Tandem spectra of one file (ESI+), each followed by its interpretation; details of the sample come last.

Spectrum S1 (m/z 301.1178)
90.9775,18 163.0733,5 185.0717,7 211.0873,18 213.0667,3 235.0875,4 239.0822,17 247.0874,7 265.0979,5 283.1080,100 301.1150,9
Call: Tentatively 3,4,5-trihydroxy-1-(9H-pyrido[3,4-b]indol-1-yl)pentan-1-one, O=C(CC(O)C(O)CO)c1nccc2c1[nH]c1ccccc12 (C16H16N2O4, [M+H]+). Confidence 0.63. Observed at 2.9 min.
Chance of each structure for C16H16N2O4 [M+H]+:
  63% 3,4,5-trihydroxy-1-(9H-pyrido[3,4-b]indol-1-yl)pentan-1-one, O=C(CC(O)C(O)CO)c1nccc2c1[nH]c1ccccc12
  3% 3,4,5-trihydroxy-2-(9H-pyrido[3,4-b]indol-1-yl)pentanal, O=CC(c1nccc2c1[nH]c1ccccc12)C(O)C(O)CO
  34% other
Peak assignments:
  185.0717 C11H9N2O+
  211.0873 C13H11N2O+ loss of C3H6O3
  235.0875 C15H11N2O+ loss of CH6O3
  239.0822 C14H11N2O2+ loss of C2H6O2
  247.0874 C16H11N2O+ loss of 3 H2O
  265.0979 C16H13N2O2+ loss of 2 H2O
  283.1080 C16H15N2O3+ loss of H2O

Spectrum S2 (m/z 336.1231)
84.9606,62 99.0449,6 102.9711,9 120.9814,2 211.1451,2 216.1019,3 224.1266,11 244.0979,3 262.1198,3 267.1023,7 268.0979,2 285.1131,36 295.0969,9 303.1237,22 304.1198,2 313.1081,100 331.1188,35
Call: Probably not a sample metabolite as such: calcium adduct ion, CaC14H22N3O4+. Confidence 0.66. Observed at 3.1 min.

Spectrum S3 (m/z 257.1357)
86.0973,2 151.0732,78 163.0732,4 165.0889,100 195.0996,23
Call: Tentative composition C9H17N6O3+. Confidence 0.64. Observed at 3.2 min.
Chance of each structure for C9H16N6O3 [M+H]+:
  11% COCNc1nc(NCC=O)nc(NCOC)n1
  5% N-[4,6-bis(methoxymethylamino)-1,3,5-triazin-2-yl]acetamide, COCNc1nc(NCOC)nc(NC(C)=O)n1
  84% other
Peak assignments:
  163.0732 C6H7N6+ loss of C3H10O3
  165.0889 C6H9N6+ loss of C3H8O3
  195.0996 C7H11N6O+ loss of C2H6O2

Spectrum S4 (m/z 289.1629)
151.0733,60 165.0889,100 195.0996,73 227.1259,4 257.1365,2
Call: Composition C10H21N6O4+; not identified further. Class: Organooxygen compounds. Confidence 0.95. Observed at 3.2 min.
Peak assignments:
  195.0996 C7H11N6O+ loss of C3H10O3
  227.1259 C8H15N6O2+ loss of C2H6O2

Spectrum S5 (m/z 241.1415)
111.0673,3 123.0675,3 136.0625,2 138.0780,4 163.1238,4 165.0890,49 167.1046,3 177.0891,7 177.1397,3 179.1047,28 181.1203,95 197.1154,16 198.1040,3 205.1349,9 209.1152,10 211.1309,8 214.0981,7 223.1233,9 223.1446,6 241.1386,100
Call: Precursor loses CH4O to 209.1152, C2H4O2 to 181.1203. Observed at 3.2 min.

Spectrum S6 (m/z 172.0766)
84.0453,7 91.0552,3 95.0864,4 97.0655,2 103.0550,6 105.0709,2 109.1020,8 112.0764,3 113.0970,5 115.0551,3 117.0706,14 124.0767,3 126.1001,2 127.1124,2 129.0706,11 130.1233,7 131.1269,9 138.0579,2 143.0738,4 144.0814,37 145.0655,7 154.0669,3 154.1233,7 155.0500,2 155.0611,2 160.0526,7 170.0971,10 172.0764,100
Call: Ion C11H10NO+, likely [M+H]+ of C11H9NO; structure open. Confidence 0.82. Observed at 3.4 min.
Peak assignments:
  84.0453 C4H6NO+ loss of C7H4
  91.0552 C7H7+ loss of C4H3NO
  103.0550 C8H7+ loss of C3H3NO
  105.0709 C8H9+ loss of C3HNO
  115.0551 C9H7+ loss of C2H3NO
  117.0706 C9H9+ loss of C2HNO
  129.0706 C10H9+ loss of HNCO
  143.0738 C10H9N+•
  144.0814 C10H10N+ loss of CO
  145.0655 C10H9O+ loss of HCN
  155.0500 C11H7O+ loss of NH3
  172.0764 C11H10NO+ (precursor)

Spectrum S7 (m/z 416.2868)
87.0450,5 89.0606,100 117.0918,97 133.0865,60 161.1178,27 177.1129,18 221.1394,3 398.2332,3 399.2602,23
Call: [M+NH4]+ of C18H38O9, probably 3,6,9,12,15,18,21,24-octaoxahexacosan-1-ol, CCOCCOCCOCCOCCOCCOCCOCCOCCO. Class: Organooxygen compounds. Confidence 0.72. Observed at 3.4 min.
Chance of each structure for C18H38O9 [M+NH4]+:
  72% 3,6,9,12,15,18,21,24-octaoxahexacosan-1-ol, CCOCCOCCOCCOCCOCCOCCOCCOCCO
  28% other
Peak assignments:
  87.0450 C4H7O2+
  89.0606 C4H9O2+
  117.0918 C6H13O2+ (*CCOCCOCC)
  133.0865 C6H13O3+
  161.1178 C8H17O3+ (*CCOCCOCCOCC)
  177.1129 C8H17O4+
  399.2602 C18H39O9+ loss of NH3

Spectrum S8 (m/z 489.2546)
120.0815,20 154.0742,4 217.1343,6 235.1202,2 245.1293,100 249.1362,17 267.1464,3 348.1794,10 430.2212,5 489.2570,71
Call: The ion at 245.1293 would be the monomer if this is a proton-bound dimer. Formula candidates: C19H38N4NaO9+, score 0.14. Low-mass fragments fit 120.0815 C8H10N+. Possible markers: 120.0815 (phenylalanine immonium). Observed at 3.5 min.

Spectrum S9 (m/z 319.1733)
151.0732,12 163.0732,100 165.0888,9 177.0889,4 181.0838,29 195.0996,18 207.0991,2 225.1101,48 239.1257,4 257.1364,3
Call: Tentatively COCN(CO)c1nc(NCO)nc(N(COC)COC)n1 or a related isomer (C11H22N6O5, [M+H]+). Confidence 0.52. Observed at 3.5 min.
Chance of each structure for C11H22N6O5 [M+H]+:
  30% COCN(CO)c1nc(NCO)nc(N(COC)COC)n1
  24% COCNc1nc(N(CO)COC)nc(N(CO)COC)n1
  46% other
Peak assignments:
  163.0732 C6H7N6+
  165.0888 C6H9N6+
  225.1101 C8H13N6O2+ loss of C3H10O3

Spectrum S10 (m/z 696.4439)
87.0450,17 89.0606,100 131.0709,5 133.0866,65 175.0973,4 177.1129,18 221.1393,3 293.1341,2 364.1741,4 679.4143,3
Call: [M+NH4]+ of C30H62O16, probably HO-PEG15-OH, OCCOCCOCCOCCOCCOCCOCCOCCOCCOCCOCCOCCOCCOCCOCCO. Class: Organooxygen compounds. Confidence 0.89. Observed at 3.5 min.
Chance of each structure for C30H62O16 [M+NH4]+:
  89% HO-PEG15-OH, OCCOCCOCCOCCOCCOCCOCCOCCOCCOCCOCCOCCOCCOCCOCCO
  11% other
Peak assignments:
  87.0450 C4H7O2+
  89.0606 C4H9O2+ (*CCOCCO)
  131.0709 C6H11O3+
  133.0866 C6H13O3+ (*CCOCCOCCO)
  177.1129 C8H17O4+ (*CCOCCOCCOCCO)

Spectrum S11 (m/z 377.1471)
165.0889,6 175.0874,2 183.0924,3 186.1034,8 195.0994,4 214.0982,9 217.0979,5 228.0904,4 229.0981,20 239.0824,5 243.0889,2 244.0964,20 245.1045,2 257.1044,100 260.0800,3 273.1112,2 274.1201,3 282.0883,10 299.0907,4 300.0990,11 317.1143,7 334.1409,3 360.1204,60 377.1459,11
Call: [M+H]+ of C17H20N4O6, probably Riboflavin, Cc1cc2nc3c(=O)[nH]c(=O)nc-3n(CC(O)C(O)C(O)CO)c2cc1C. Class: Pteridines and derivatives. Confidence 0.83. Observed at 3.5 min.
Chance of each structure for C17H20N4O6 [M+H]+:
  83% Riboflavin, Cc1cc2nc3c(=O)[nH]c(=O)nc-3n(CC(O)C(O)C(O)CO)c2cc1C
  17% other
Peak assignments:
  186.1034 C11H12N3+
  214.0982 C12H12N3O+
  217.0979 C12H13N2O2+
  229.0981 C13H13N2O2+
  239.0824 C14H11N2O2+
  244.0964 C12H12N4O2+•
  257.1044 C13H13N4O2+ (*Cn1c2nc(=O)[nH]c(=O)c-2nc2cc(C)c(C)cc21)
  282.0883 C15H12N3O3+ loss of C2H9NO3
  300.0990 C15H14N3O4+ loss of C2H7NO2
  317.1143 C16H17N2O5+ loss of CH4N2O
  360.1204 C17H18N3O6+ loss of NH3
  377.1459 C17H21N4O6+ (precursor)

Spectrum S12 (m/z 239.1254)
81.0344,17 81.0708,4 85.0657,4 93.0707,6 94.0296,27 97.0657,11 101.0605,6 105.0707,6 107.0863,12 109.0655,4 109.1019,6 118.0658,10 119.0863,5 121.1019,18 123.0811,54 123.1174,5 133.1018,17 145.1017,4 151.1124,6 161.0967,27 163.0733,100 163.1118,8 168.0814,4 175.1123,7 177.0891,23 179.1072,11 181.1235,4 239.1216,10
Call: Tentative composition C11H20NaO4+. Another ion of the same compound would help confirm this. Confidence 0.68. Observed at 3.5 min.
Peak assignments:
  81.0344 C5H5O+
  93.0707 C7H9+
  97.0657 C6H9O+
  101.0605 C5H9O2+
  105.0707 C8H9+
  107.0863 C8H11+
  109.0655 C7H9O+
  109.1019 C8H13+
  119.0863 C9H11+
  121.1019 C9H13+
  123.0811 C8H11O+
  123.1174 C9H15+
  133.1018 C10H13+
  151.1124 C10H15O+ loss of CH5NaO3
  161.0967 C11H13O+ loss of H7NaO3
  163.0733 C8H12NaO2+ loss of C3H8O2
  163.1118 C11H15O+ loss of H5NaO3
  177.0891 C9H14NaO2+ loss of C2H6O2
  179.1072 C11H15O2+ loss of H5NaO2
  181.1235 C11H17O2+ loss of H3NaO2

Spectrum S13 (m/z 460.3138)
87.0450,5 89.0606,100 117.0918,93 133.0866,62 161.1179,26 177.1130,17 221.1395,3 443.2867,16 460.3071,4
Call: [M+NH4]+ of C20H42O10, probably PEG-10EO, CCOCCOCCOCCOCCOCCOCCOCCOCCOCCO. Class: Organooxygen compounds. Confidence 0.73. Observed at 3.6 min.
Chance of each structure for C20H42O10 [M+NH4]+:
  73% PEG-10EO, CCOCCOCCOCCOCCOCCOCCOCCOCCOCCO
  27% other
Peak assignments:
  87.0450 C4H7O2+
  89.0606 C4H9O2+
  117.0918 C6H13O2+ (*CCOCCOCC)
  133.0866 C6H13O3+
  161.1179 C8H17O3+ (*CCOCCOCCOCC)
  177.1130 C8H17O4+
  443.2867 C20H43O10+ loss of NH3

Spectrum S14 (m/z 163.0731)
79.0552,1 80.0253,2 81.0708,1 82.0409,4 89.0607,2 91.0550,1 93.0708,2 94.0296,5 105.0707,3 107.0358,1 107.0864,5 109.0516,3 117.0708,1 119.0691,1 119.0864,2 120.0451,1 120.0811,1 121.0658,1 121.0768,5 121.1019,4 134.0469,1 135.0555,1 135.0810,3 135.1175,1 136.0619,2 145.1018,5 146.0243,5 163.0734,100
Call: Tentative composition C6H7N6+. May be an in-source fragment. Observed at 3.6 min.

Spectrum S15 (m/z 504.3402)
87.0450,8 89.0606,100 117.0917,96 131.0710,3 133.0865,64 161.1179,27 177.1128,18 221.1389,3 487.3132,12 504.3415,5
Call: Tentatively CCOCCOCCOCCOCCOCCOCCOCCOCCOCCOCCO (C22H46O11, [M+NH4]+). Class: Organooxygen compounds. Confidence 0.60. Observed at 3.7 min.
Chance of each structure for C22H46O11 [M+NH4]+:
  60% CCOCCOCCOCCOCCOCCOCCOCCOCCOCCOCCO
  40% other
Peak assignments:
  87.0450 C4H7O2+
  89.0606 C4H9O2+
  117.0917 C6H13O2+
  133.0865 C6H13O3+
  161.1179 C8H17O3+
  177.1128 C8H17O4+
  487.3132 C22H47O11+ loss of NH3
  504.3415 C22H50NO11+ (precursor)

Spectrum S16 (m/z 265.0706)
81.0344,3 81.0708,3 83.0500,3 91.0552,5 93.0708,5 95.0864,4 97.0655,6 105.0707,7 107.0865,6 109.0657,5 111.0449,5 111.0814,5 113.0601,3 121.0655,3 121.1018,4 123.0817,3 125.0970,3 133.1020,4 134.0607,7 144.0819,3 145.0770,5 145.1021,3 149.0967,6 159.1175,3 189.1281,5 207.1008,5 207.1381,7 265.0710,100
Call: Composition C12H10N4NaO2+; not identified further. Another ion of the same compound would help confirm this. Observed at 3.8 min.

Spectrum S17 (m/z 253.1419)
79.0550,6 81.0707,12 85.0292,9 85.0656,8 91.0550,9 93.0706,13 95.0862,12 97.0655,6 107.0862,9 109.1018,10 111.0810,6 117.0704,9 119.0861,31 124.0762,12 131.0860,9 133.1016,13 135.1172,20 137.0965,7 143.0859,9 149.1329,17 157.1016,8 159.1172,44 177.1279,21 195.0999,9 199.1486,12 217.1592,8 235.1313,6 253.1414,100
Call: Tentative composition C12H22NaO4+. Confidence 0.58. Observed at 3.8 min.
Peak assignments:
  79.0550 C6H7+
  81.0707 C6H9+
  85.0292 C4H5O2+
  85.0656 C5H9O+
  91.0550 C7H7+
  93.0706 C7H9+
  95.0862 C7H11+
  97.0655 C6H9O+
  107.0862 C8H11+
  109.1018 C8H13+
  111.0810 C7H11O+
  117.0704 C9H9+
  119.0861 C9H11+
  131.0860 C10H11+
  133.1016 C10H13+
  135.1172 C10H15+
  137.0965 C9H13O+
  143.0859 C11H11+
  149.1329 C11H17+
  157.1016 C12H13+ loss of H9NaO4
  159.1172 C12H15+ loss of H7NaO4
  177.1279 C12H17O+ loss of H5NaO3
  195.0999 C9H16NaO3+ loss of C3H6O
  235.1313 C12H20NaO3+ loss of H2O
  253.1414 C12H22NaO4+ (precursor)

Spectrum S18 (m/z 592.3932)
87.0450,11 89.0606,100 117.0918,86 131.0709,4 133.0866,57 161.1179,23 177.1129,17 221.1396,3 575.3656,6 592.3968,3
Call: Tentatively CCOCCOCCOCCOCCOCCOCCOCCOCCOCCOCCOCCOCCO (C26H54O13, [M+NH4]+). Class: Organooxygen compounds. Confidence 0.61. Observed at 3.9 min.
Chance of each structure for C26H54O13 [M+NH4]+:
  61% CCOCCOCCOCCOCCOCCOCCOCCOCCOCCOCCOCCOCCO
  39% other
Peak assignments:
  87.0450 C4H7O2+
  89.0606 C4H9O2+
  117.0918 C6H13O2+
  133.0866 C6H13O3+
  161.1179 C8H17O3+
  177.1129 C8H17O4+
  575.3656 C26H55O13+ loss of NH3
  592.3968 C26H58NO13+ (precursor)

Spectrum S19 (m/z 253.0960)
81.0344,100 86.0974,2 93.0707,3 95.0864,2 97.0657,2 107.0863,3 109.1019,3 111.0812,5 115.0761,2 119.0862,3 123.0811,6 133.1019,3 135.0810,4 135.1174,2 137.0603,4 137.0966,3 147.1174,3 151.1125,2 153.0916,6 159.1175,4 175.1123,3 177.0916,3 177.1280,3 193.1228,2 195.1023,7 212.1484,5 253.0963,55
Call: Tentative composition C13H14N2NaO2+. A better scan would help confirm this. Confidence 0.89. Observed at 3.9 min.
Peak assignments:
  81.0344 C5H5O+
  111.0812 C7H11O+
  123.0811 C8H11O+
  137.0603 C8H9O2+
  153.0916 C9H13O2+
  253.0963 C13H14N2NaO2+ (precursor)

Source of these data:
Listed for the study as a whole: Epicoccum, Bacillus
Mass spectrometer: Q Exactive
Preparation in this study: Crude extracts of 1 L cultures grown for 1 week; analysed on a Q Exactive mass spectrometer.
Run details: material: crude extract of culture; time: 1 week
Study: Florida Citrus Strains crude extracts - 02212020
